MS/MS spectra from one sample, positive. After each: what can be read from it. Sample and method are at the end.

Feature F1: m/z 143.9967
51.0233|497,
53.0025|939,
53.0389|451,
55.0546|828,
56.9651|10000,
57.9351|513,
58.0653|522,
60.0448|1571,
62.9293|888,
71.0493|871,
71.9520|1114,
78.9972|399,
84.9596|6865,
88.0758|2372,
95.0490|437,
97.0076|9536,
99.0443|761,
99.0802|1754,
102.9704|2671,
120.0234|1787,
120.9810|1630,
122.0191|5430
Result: Not annotated. Retention time: 3.3 min.

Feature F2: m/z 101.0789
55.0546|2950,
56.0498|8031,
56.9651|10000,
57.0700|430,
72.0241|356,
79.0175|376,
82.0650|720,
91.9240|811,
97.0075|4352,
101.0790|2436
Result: Ion formula C5H10NO+; adduct and structure open. What was isolated is the M+1 isotope of that ion. Retention time: 3.3 min.

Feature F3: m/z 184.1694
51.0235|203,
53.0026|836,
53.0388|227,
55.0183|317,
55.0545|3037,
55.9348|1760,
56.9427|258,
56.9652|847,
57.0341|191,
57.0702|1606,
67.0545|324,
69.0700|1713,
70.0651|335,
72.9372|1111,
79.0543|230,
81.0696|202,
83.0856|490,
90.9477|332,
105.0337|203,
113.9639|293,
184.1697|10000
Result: Fragment formulas: 69.0700 C5H9+, 57.0702 C4H9+, 55.0545 C4H7+, 53.0026 C3HO+. C11H22NO+; most likely C11H21NO as [M+H]+. No structure assigned. Retention time: 3.4 min.
Ranked candidates: azacyclododecan-2-one, O=C1CCCCCCCCCCN1 as [M+H]+ 0.12; 11-aminoundecanoicacid, NCCCCCCCCCCC(=O)O as [M+H-H2O]+ 0.04; other 0.84

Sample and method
Source: Homo sapiens
Acquired on: Q Exactive
Study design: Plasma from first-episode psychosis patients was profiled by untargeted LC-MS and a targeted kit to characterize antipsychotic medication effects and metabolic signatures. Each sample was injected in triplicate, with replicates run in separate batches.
Material: plasma
Clinical group: first episode psychosis
Dataset: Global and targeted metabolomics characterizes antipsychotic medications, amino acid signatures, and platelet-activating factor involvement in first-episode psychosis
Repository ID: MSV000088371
